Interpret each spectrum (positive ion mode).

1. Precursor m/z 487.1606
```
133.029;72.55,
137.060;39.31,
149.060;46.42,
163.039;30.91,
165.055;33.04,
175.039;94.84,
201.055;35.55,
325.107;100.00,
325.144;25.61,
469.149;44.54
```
Best ion formula, uncertain: C25H27O10+. Confidence 0.56. RT 4.5 min.
Peak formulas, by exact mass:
  133.029 C8H5O2+
  137.060 C8H9O2+
  149.060 C9H9O2+
  163.039 C9H7O3+
  165.055 C9H9O3+
  175.039 C10H7O3+
  201.055 C12H9O3+
  325.107 C19H17O5+ (loss of C6H10O5)
  325.144 C20H21O4+ (loss of C5H6O6)
  469.149 C25H25O9+ (loss of H2O)

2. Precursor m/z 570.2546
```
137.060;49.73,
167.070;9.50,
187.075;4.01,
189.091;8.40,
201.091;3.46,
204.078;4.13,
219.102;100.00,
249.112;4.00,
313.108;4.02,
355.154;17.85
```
[M+NH4]+ of C27H36O12; a weak lead is COc1cc(CC2COC(c3cc(OC)c(OC4OC(CO)C(O)C(O)C4O)c(OC)c3)C2CO)ccc1O or something close to it. Likely class: Lignan glycosides. Confidence 0.51. RT 4.5 min.
Peak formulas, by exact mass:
  137.060 C8H9O2+
  167.070 C9H11O3+
  187.075 C12H11O2+
  189.091 C12H13O2+
  219.102 C13H15O3+
  249.112 C14H17O4+
  313.108 C18H17O5+

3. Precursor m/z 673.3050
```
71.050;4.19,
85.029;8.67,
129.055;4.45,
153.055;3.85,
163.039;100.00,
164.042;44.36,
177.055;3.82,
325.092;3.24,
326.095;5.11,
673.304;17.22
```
Composition C32H49O15+; not identified further. A better scan would help confirm this. Confidence 0.94. RT 4.5 min.
Peak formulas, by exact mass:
  71.050 C4H7O+
  85.029 C4H5O2+
  129.055 C6H9O3+
  163.039 C9H7O3+
  673.304 C32H49O15+ precursor

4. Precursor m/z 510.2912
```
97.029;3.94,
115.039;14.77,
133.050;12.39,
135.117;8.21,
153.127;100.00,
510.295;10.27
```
Best ion formula, uncertain: C23H44NO11+. Confidence 0.61. RT 4.5 min.
Peak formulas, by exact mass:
  115.039 C5H7O3+
  133.050 C5H9O4+
  135.117 C10H15+
  153.127 C10H17O+
  510.295 C23H44NO11+ precursor

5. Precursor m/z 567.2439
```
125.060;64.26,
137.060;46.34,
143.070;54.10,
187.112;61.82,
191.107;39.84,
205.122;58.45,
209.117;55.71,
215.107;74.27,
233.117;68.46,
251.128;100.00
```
Ion C28H39O12+, likely [M+H]+ of C28H38O12; structure open. Confidence 0.85. RT 4.6 min.
Peak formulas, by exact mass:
  125.060 C7H9O2+
  137.060 C8H9O2+
  143.070 C7H11O3+
  187.112 C13H15O+
  191.107 C12H15O2+
  205.122 C13H17O2+
  209.117 C12H17O3+
  215.107 C14H15O2+
  233.117 C14H17O3+
  251.128 C14H19O4+

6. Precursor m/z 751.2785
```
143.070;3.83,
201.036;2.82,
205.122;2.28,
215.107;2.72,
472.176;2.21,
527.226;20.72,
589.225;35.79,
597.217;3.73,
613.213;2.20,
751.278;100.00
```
Ion C34H48NaO17+, likely [M+Na]+ of C34H48O17; structure open. Confidence 0.73. RT 4.6 min.
Peak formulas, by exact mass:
  143.070 C7H11O3+
  205.122 C13H17O2+
  215.107 C14H15O2+
  589.225 C28H38NaO12+ (loss of C6H10O5)
  751.278 C34H48NaO17+ precursor

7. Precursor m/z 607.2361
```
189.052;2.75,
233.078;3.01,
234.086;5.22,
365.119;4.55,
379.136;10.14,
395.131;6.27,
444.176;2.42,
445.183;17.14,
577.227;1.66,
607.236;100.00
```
[M+Na]+ of C28H40O13; a weak lead is COc1cc(CCCO)cc(OC)c1OC(CO)Cc1cc(OC)c(OC2OC(CO)C(O)C(O)C2O)c(OC)c1 or something close to it. Likely class: Lignan glycosides. Confidence 0.52. RT 4.6 min.
Peak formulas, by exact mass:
  189.052 C9H10NaO3+
  233.078 C11H14NaO4+
  234.086 C11H15NaO4+•
  365.119 C16H22NaO8+
  379.136 C17H24NaO8+
  395.131 C17H24NaO9+
  444.176 C22H29NaO8+•
  445.183 C22H30NaO8+ (loss of C6H10O5)
  577.227 C27H38NaO12+ (loss of CH2O)
  607.236 C28H40NaO13+ precursor
Ranked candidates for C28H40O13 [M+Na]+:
  COc1cc(CCCO)cc(OC)c1OC(CO)Cc1cc(OC)c(OC2OC(CO)C(O)C(O)C2O)c(OC)c1, p=0.52
  other, p=0.48

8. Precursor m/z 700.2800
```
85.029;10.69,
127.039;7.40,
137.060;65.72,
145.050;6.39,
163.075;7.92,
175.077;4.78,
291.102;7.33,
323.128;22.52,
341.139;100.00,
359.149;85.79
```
[M+NH4]+ of C32H42O16; a weak lead is Matairesinol 4'-O-beta-gentiobioside, COc1cc(CC2COC(=O)C2Cc2ccc(OC3OC(COC4OC(CO)C(O)C(O)C4O)C(O)C(O)C3O)c(OC)c2)ccc1O or something close to it. Likely class: Lignan glycosides. Confidence 0.53. RT 4.7 min.
Peak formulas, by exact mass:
  85.029 C4H5O2+
  127.039 C6H7O3+
  137.060 C8H9O2+
  145.050 C6H9O4+
  163.075 C10H11O2+
  291.102 C19H15O3+
  323.128 C20H19O4+
  341.139 C20H21O5+
  359.149 C20H23O6+
Ranked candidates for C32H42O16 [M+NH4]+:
  Matairesinol 4'-O-beta-gentiobioside, COc1cc(CC2COC(=O)C2Cc2ccc(OC3OC(COC4OC(CO)C(O)C(O)C4O)C(O)C(O)C3O)c(OC)c2)ccc1O, p=0.18
  COc1cc(CC2COC(=O)C2Cc2ccc(OC3OC(CO)C(O)C(O)C3O)c(OC)c2)ccc1OC1OC(CO)C(O)C(O)C1O, p=0.05
  other, p=0.77

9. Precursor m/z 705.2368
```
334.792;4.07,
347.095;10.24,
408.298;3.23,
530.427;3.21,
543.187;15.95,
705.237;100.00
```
Ion C32H42NaO16+, likely [M+Na]+ of C32H42O16; structure open. Confidence 0.81. RT 4.7 min.
Peak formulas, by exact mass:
  347.095 C12H20NaO10+
  705.237 C32H42NaO16+ precursor
Ranked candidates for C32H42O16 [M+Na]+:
  Matairesinol 4'-O-beta-gentiobioside, COc1cc(CC2COC(=O)C2Cc2ccc(OC3OC(COC4OC(CO)C(O)C(O)C4O)C(O)C(O)C3O)c(OC)c2)ccc1O, p=0.37
  COc1ccc(C2COC(=O)C2Cc2ccc(OC3OC(COC4OC(CO)C(O)C(O)C4O)C(O)C(O)C3O)c(OC)c2)cc1OC, p=0.21
  COc1cc(CC2COC(=O)C2Cc2ccc(OC3OC(CO)C(O)C(O)C3O)c(OC)c2)ccc1OC1OC(CO)C(O)C(O)C1O, p=0.05
  COc1cc(CC2C(=O)OCC2Cc2ccc(OC3OC(COC4OC(CO)C(O)C(O)C4O)C(O)C(O)C3O)c(OC)c2)ccc1O, p=0.04
  other, p=0.33

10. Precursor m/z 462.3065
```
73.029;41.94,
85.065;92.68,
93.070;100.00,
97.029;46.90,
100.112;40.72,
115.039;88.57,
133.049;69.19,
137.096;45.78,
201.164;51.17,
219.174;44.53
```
Composition C23H44NO8+; not identified further. A better scan would help confirm this. Confidence 0.90. RT 4.7 min.
Peak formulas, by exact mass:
  73.029 C3H5O2+
  85.065 C5H9O+
  93.070 C7H9+
  97.029 C5H5O2+
  115.039 C5H7O3+
  133.049 C5H9O4+
  137.096 C9H13O+
  201.164 C15H21+
  219.174 C15H23O+

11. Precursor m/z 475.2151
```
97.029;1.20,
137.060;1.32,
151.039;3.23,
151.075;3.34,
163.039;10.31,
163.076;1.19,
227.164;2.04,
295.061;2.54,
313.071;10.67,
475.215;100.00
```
Best ion formula, uncertain: C22H35O11+. A better scan would help confirm this. Confidence 0.76. RT 4.7 min.
Peak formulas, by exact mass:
  97.029 C5H5O2+
  137.060 C8H9O2+
  151.039 C8H7O3+
  151.075 C9H11O2+
  163.039 C9H7O3+
  163.076 C10H11O2+
  227.164 C13H23O3+
  475.215 C22H35O11+ precursor

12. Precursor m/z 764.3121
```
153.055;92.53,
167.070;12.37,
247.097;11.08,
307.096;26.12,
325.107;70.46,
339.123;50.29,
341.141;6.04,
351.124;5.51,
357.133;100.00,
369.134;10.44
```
[M+NH4]+ of C37H46O16; a weak lead is COc1cc(C(O)C(CO)Oc2c(OC)cc(C3Oc4c(OC)cc(C=CCO)cc4C3COC3OC(CO)C(O)C(O)C3O)cc2OC)ccc1O or something close to it. Likely class: 2-arylbenzofuran flavonoids. Confidence 0.50. RT 4.7 min.
Peak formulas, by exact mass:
  153.055 C8H9O3+
  167.070 C9H11O3+
  247.097 C14H15O4+
  307.096 C19H15O4+
  325.107 C19H17O5+
  339.123 C20H19O5+
  351.124 C21H19O5+
  357.133 C20H21O6+
  369.134 C21H21O6+
Ranked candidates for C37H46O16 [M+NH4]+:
  COc1cc(C(O)C(CO)Oc2c(OC)cc(C3Oc4c(OC)cc(C=CCO)cc4C3COC3OC(CO)C(O)C(O)C3O)cc2OC)ccc1O, p=0.13
  COc1cc(C(O)C(CO)Oc2c(OC)cc(C3Oc4c(OC)cc(C=CCO)cc4C3CO)cc2OC)ccc1OC1OC(CO)C(O)C(O)C1O (in silico), p=0.03
  other, p=0.84

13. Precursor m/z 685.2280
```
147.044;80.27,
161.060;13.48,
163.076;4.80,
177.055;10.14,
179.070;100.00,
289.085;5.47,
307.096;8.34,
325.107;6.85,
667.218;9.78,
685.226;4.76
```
Best ion formula, uncertain: C38H37O12+. Confidence 0.76. RT 4.7 min.
Peak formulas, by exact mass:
  147.044 C9H7O2+
  161.060 C10H9O2+
  163.076 C10H11O2+
  177.055 C10H9O3+
  179.070 C10H11O3+
  289.085 C19H13O3+
  307.096 C19H15O4+
  325.107 C19H17O5+
  667.218 C38H35O11+ (loss of H2O)
  685.226 C38H37O12+ precursor
Ranked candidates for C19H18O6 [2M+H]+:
  Luzonidial B, C=C(C=O)C1CC(OC(=O)C=Cc2ccc(O)cc2)C(CO)=C1C=O, p=0.10
  other, p=0.90

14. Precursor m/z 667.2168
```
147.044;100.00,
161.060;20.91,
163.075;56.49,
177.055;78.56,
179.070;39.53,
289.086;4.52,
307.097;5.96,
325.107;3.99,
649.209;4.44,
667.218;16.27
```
Best ion formula, uncertain: C38H35O11+. This ion alone may not settle the call. Confidence 0.74. RT 4.7 min.
Peak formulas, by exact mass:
  147.044 C9H7O2+
  161.060 C10H9O2+
  163.075 C10H11O2+
  177.055 C10H9O3+
  179.070 C10H11O3+
  289.086 C19H13O3+
  307.097 C19H15O4+
  649.209 C38H33O10+ (loss of H2O)
  667.218 C38H35O11+ precursor

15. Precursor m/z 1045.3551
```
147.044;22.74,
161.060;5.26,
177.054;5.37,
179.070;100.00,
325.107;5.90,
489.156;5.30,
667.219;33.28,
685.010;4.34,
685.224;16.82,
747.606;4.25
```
Best ion formula, uncertain: C50H61O24+. Confidence 0.81. RT 4.8 min.
Peak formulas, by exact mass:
  147.044 C9H7O2+
  161.060 C10H9O2+
  177.054 C10H9O3+
  179.070 C10H11O3+
  325.107 C19H17O5+
  489.156 C28H25O8+
  667.219 C38H35O11+

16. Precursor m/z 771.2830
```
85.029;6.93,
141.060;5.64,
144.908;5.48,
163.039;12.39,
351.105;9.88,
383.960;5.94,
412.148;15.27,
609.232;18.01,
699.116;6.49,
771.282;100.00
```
Ion C37H48NaO16+, likely [M+Na]+ of C37H48O16; structure open. A better scan would help confirm this. Confidence 0.90. RT 4.8 min.
Peak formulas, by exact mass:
  85.029 C4H5O2+
  163.039 C9H7O3+
  351.105 C15H20NaO8+
  609.232 C31H38NaO11+ (loss of C6H10O5)
  771.282 C37H48NaO16+ precursor
Ranked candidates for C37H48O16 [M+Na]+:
  COc1cc(C(O)C(CO)Oc2c(OC)cc(C3Oc4c(OC)cc(CCCO)cc4C3CO)cc2OC)ccc1OC1OC(CO)C(O)C(O)C1O (in silico), p=0.11
  COc1cc(CC2COC(c3cc(OC)c(OC(CO)C(O)c4ccc(OC5OC(CO)C(O)C(O)C5O)c(OC)c4)c(OC)c3)C2CO)ccc1O (in silico), p=0.06
  other, p=0.83

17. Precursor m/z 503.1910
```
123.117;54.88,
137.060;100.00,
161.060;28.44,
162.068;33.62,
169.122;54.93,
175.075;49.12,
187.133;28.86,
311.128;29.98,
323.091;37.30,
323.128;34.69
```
Best ion formula, uncertain: C26H31O10+. Confidence 0.77. RT 4.8 min.
Peak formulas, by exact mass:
  123.117 C9H15+
  137.060 C8H9O2+
  161.060 C10H9O2+
  162.068 C10H10O2+•
  169.122 C10H17O2+
  175.075 C11H11O2+
  187.133 C10H19O3+
  311.128 C19H19O4+ (loss of C7H12O6)
  323.091 C19H15O5+ (loss of C7H16O5)
  323.128 C20H19O4+ (loss of C6H12O6)

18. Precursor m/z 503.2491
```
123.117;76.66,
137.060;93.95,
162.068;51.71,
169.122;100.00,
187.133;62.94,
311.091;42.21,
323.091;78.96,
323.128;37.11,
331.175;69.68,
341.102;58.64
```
Ion C24H39O11+, likely [M+H]+ of C24H38O11; structure open. Confidence 0.76. RT 4.8 min.
Peak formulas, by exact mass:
  123.117 C9H15+
  137.060 C8H9O2+
  162.068 C10H10O2+•
  169.122 C10H17O2+
  187.133 C10H19O3+
  331.175 C16H27O7+ (loss of C8H12O4)

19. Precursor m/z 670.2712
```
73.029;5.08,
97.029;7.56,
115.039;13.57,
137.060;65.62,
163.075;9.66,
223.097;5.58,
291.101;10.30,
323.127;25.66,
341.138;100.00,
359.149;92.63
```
[M+NH4]+ of C31H40O15; a weak lead is Matairesinol 4'-[apiosyl-(1->2)-glucoside], COc1cc(CC2C(=O)OCC2Cc2ccc(OC3OC(CO)C(O)C(O)C3OC3OCC(O)(CO)C3O)c(OC)c2)ccc1O or something close to it. Likely class: Lignan glycosides. Confidence 0.52. RT 4.8 min.
Peak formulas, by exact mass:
  73.029 C3H5O2+
  97.029 C5H5O2+
  115.039 C5H7O3+
  137.060 C8H9O2+
  163.075 C10H11O2+
  223.097 C12H15O4+
  291.101 C19H15O3+
  323.127 C20H19O4+
  341.138 C20H21O5+
  359.149 C20H23O6+

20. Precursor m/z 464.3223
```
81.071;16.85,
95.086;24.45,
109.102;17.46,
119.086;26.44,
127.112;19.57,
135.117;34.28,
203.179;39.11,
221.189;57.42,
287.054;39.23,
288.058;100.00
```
Best ion formula, uncertain: C23H46NO8+. Confidence 0.64. RT 4.9 min.
Peak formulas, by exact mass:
  81.071 C6H9+
  95.086 C7H11+
  109.102 C8H13+
  119.086 C9H11+
  127.112 C8H15O+
  135.117 C10H15+
  203.179 C15H23+
  221.189 C15H25O+

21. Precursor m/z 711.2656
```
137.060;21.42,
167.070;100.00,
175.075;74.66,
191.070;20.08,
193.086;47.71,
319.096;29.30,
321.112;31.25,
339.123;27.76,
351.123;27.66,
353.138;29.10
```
Best ion formula, uncertain: C37H43O14+. Confidence 0.88. RT 4.9 min.
Peak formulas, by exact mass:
  137.060 C8H9O2+
  167.070 C9H11O3+
  175.075 C11H11O2+
  191.070 C11H11O3+
  193.086 C11H13O3+
  319.096 C20H15O4+
  321.112 C20H17O4+
  339.123 C20H19O5+
  351.123 C21H19O5+
  353.138 C21H21O5+

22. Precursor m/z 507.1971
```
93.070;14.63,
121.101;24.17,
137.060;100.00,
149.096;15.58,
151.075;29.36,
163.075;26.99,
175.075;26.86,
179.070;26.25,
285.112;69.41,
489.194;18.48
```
Low-mass fragments fit 121.101 C9H13+, 93.070 C7H9+. Ranked ion formulas (unconfirmed): C24H31N2O10+, score 0.18. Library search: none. RT 4.9 min.

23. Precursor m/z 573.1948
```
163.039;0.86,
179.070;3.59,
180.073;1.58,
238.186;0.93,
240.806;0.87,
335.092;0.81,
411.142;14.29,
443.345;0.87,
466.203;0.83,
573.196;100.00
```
Best ion formula, uncertain: C27H34NaO12+. Confidence 0.64. RT 4.9 min.
Peak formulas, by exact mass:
  163.039 C9H7O3+
  179.070 C10H11O3+
  411.142 C21H24NaO7+ (loss of C6H10O5)
  573.196 C27H34NaO12+ precursor

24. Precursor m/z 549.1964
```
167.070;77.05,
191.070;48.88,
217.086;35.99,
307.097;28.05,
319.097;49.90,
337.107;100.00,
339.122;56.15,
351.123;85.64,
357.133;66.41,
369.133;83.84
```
[M+H]+ of C27H32O12; a weak lead is COc1cc(C2Oc3c(OC)cc(C=CC=O)cc3C2COC2OC(CO)C(O)C(O)C2O)cc(OC)c1O or something close to it. Likely class: 2-arylbenzofuran flavonoids. Confidence 0.51. RT 5.0 min.
Peak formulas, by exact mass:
  167.070 C9H11O3+
  191.070 C11H11O3+
  217.086 C13H13O3+
  307.097 C19H15O4+
  337.107 C20H17O5+
  339.122 C20H19O5+
  351.123 C21H19O5+ (loss of C6H14O7)
  357.133 C20H21O6+ (loss of C7H12O6)
  369.133 C21H21O6+ (loss of C6H12O6)
Ranked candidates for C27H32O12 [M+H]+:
  COc1cc(C2Oc3c(OC)cc(C=CC=O)cc3C2COC2OC(CO)C(O)C(O)C2O)cc(OC)c1O, p=0.29
  other, p=0.71

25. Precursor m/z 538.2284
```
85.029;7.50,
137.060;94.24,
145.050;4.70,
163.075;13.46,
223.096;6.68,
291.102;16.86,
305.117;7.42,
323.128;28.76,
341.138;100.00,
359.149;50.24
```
[M+NH4]+ of C26H32O11; a weak lead is Matairesinoside, COc1cc(CC2COC(=O)C2Cc2ccc(OC3OC(CO)C(O)C(O)C3O)c(OC)c2)ccc1O or something close to it. Likely class: Lignan glycosides. Confidence 0.53. RT 5.0 min.
Peak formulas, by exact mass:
  85.029 C4H5O2+
  137.060 C8H9O2+
  145.050 C6H9O4+
  163.075 C10H11O2+
  223.096 C12H15O4+
  291.102 C19H15O3+
  341.138 C20H21O5+ (loss of C6H15NO6)
  359.149 C20H23O6+ (loss of C6H13NO5)
Ranked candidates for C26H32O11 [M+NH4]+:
  Matairesinoside, COc1cc(CC2COC(=O)C2Cc2ccc(OC3OC(CO)C(O)C(O)C3O)c(OC)c2)ccc1O, p=0.53
  Styraxlignolide d, COc1cc(CC2C(=O)OCC2Cc2ccc(OC3OC(CO)C(O)C(O)C3O)c(OC)c2)ccc1O, p=0.08
  other, p=0.39

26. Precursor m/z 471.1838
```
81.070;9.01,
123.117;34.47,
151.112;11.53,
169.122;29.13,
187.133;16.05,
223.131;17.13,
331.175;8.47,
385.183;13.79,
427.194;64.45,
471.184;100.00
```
Ion C20H32NaO11+, likely [M+Na]+ of C20H32O11; structure open. A better scan would help confirm this. Confidence 0.88. RT 5.0 min.
Peak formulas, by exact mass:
  81.070 C6H9+
  123.117 C9H15+
  151.112 C10H15O+
  169.122 C10H17O2+
  187.133 C10H19O3+
  223.131 C11H20NaO3+
  331.175 C16H27O7+ (loss of C4H5NaO4)
  385.183 C17H30NaO8+ (loss of C3H2O3)
  427.194 C19H32NaO9+ (loss of CO2)
  471.184 C20H32NaO11+ precursor

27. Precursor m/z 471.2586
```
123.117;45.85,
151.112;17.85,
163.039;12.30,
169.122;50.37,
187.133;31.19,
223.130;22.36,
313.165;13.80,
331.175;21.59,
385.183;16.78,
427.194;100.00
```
Best ion formula, uncertain: C24H39O9+. A better scan would help confirm this. Confidence 0.86. RT 5.0 min.
Peak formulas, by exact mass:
  123.117 C9H15+
  151.112 C10H15O+
  163.039 C9H7O3+
  169.122 C10H17O2+
  187.133 C10H19O3+
  313.165 C16H25O6+ (loss of C8H14O3)
  331.175 C16H27O7+ (loss of C8H12O2)

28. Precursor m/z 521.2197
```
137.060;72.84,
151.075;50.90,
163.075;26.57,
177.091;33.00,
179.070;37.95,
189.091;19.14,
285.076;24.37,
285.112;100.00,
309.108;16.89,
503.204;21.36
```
Formula: undetermined. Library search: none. RT 5.1 min.

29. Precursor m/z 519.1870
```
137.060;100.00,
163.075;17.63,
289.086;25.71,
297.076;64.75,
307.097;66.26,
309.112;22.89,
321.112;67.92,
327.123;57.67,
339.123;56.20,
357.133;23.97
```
Ion C26H31O11+, likely [M+H]+ of C26H30O11; structure open. A better scan would help confirm this. Confidence 0.84. RT 5.1 min.
Peak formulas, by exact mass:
  137.060 C8H9O2+
  163.075 C10H11O2+
  297.076 C17H13O5+
  307.097 C19H15O4+
  309.112 C19H17O4+
  321.112 C20H17O4+ (loss of C6H14O7)
  327.123 C19H19O5+ (loss of C7H12O6)
  339.123 C20H19O5+ (loss of C6H12O6)
  357.133 C20H21O6+ (loss of C6H10O5)

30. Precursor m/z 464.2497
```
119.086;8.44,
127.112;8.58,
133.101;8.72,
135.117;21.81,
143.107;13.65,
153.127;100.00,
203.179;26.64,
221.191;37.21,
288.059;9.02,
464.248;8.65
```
Ion C21H38NO10+, likely [M+NH4]+ of C21H34O10; structure open. Confidence 0.74. RT 5.1 min.
Peak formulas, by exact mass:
  119.086 C9H11+
  127.112 C8H15O+
  133.101 C10H13+
  135.117 C10H15+
  143.107 C8H15O2+
  153.127 C10H17O+
  203.179 C15H23+
  221.191 C15H25O+
  464.248 C21H38NO10+ precursor

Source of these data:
Sample origin: Forsythia
Acquired on: Orbitrap Fusion
Run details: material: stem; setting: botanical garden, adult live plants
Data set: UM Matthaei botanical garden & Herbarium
